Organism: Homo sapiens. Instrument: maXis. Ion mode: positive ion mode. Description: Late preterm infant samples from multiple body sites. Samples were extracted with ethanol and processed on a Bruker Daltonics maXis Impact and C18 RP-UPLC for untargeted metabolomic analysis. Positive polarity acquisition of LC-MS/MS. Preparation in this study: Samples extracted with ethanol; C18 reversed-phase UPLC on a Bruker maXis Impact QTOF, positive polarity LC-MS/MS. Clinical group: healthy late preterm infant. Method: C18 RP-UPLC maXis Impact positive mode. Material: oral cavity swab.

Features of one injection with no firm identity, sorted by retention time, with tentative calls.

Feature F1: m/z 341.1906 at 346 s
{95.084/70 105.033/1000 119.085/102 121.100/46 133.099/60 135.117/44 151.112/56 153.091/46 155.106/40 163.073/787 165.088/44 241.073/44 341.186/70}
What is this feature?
Formula candidates: C13H29N2O8+, score 0.15. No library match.

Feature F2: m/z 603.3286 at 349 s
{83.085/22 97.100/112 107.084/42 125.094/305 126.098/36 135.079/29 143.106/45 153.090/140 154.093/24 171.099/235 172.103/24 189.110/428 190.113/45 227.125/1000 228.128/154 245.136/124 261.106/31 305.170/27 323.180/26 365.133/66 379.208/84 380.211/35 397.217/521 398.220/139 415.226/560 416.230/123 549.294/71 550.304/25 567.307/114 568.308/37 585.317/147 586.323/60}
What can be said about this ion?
Ion formula probably C30H49O12+. The selected precursor is its M+2 isotope peak.

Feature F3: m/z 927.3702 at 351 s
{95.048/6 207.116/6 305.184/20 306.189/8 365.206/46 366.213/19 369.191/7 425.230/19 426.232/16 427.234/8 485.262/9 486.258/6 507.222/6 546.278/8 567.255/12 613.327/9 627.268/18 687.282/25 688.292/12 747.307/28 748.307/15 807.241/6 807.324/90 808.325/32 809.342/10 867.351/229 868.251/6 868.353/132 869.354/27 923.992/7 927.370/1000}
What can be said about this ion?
Losses from the precursor: C2H4O2 to 867.351, C6H12O6 to 747.307. No formula scored well. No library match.

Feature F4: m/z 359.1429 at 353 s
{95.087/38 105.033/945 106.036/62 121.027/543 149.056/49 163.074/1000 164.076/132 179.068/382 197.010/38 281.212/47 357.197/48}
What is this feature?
Formula candidates: C15H23N2O8+, score 0.09. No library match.

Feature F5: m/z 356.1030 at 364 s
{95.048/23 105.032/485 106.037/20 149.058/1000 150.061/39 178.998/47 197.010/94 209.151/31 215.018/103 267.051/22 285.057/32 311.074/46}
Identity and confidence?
Formula candidates: C11H23N3O6PS+, score 0.25. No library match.

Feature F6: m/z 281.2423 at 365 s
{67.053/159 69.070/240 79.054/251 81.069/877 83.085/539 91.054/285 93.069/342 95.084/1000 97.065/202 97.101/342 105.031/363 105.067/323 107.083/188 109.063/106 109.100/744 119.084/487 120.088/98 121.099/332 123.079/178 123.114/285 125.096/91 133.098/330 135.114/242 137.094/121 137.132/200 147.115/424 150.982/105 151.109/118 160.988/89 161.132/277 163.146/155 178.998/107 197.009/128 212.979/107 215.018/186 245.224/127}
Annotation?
Losses from the precursor: 2 H2O to 245.224. Fragments with one fitting formula: 69.070 C5H9+. No formula scored well. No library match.

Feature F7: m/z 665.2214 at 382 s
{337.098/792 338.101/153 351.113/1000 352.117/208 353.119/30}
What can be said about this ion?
Formula candidates: C35H37O13+, score 0.16. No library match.

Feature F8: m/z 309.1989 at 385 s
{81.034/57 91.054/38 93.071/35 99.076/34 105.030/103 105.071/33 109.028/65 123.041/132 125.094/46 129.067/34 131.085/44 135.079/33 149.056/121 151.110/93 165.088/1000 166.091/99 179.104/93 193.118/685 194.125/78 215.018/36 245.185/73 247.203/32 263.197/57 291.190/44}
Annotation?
Formula candidates: C13H29N2O6+, score 0.49. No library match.

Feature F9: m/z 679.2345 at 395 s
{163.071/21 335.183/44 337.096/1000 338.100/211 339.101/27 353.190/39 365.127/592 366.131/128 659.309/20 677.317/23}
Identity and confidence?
Formula candidates: C43H35O8+, score 0.14. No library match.

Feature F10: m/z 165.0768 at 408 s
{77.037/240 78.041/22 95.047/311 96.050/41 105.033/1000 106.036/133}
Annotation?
Formula candidates: C7H9N4O+, score 0.80. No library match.

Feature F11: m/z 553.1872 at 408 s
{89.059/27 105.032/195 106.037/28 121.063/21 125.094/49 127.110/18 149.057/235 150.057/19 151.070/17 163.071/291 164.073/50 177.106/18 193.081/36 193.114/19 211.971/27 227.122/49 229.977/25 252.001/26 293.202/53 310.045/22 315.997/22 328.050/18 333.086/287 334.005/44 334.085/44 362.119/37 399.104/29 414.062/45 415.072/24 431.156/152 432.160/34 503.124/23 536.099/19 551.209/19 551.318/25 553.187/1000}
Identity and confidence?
Fragments with one fitting formula: 89.059 C4H9O2+. Formula candidates: C25H34ClN4O6S+, score 0.08. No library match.

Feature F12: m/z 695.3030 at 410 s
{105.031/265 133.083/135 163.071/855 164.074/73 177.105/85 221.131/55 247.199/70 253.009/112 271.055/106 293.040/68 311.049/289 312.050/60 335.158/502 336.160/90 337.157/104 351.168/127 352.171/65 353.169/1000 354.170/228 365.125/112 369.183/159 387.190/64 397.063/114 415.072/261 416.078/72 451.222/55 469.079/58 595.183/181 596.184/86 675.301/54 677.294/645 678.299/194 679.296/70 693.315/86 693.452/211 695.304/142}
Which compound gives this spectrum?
Losses from the precursor: H2O to 677.294. No formula scored well. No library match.

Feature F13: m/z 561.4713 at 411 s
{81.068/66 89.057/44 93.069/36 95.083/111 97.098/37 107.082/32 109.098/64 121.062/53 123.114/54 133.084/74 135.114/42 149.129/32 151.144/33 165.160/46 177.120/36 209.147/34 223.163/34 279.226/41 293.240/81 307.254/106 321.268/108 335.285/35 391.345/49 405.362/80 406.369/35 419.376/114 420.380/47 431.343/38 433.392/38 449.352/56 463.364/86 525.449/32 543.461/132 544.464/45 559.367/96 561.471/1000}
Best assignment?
Losses from the precursor: H2O to 543.461, 2 H2O to 525.449. No formula scored well. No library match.

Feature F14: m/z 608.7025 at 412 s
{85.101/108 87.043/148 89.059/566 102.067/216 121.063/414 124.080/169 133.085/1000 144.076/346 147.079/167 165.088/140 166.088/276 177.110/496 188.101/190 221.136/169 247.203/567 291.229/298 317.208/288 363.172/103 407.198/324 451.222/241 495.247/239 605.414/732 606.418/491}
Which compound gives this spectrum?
Fragments with one fitting formula: 144.076 C5H10N3O2+, 89.059 C4H9O2+, 87.043 C4H7O2+, 85.101 C6H13+. Commonly read as 89.059 (polyethylene glycol unit), though other structures fit. No formula scored well. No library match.

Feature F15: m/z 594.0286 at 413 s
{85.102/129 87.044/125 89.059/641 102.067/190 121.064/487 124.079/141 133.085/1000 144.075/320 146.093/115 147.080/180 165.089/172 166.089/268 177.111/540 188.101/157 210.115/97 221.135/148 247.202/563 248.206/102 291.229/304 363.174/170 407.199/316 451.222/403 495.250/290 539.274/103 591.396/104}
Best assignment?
Fragments with one fitting formula: 89.059 C4H9O2+, 87.044 C4H7O2+, 85.102 C6H13+. Commonly read as 89.059 (polyethylene glycol unit), though other structures fit. No formula scored well. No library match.

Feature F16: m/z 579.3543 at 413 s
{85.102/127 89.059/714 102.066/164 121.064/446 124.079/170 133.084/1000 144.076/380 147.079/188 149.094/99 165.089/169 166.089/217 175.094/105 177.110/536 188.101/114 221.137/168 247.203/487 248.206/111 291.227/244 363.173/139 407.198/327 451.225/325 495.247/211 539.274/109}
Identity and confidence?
Fragments with one fitting formula: 144.076 C5H10N3O2+, 89.059 C4H9O2+, 85.102 C6H13+. Commonly read as 89.059 (polyethylene glycol unit), though other structures fit. No formula scored well. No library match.
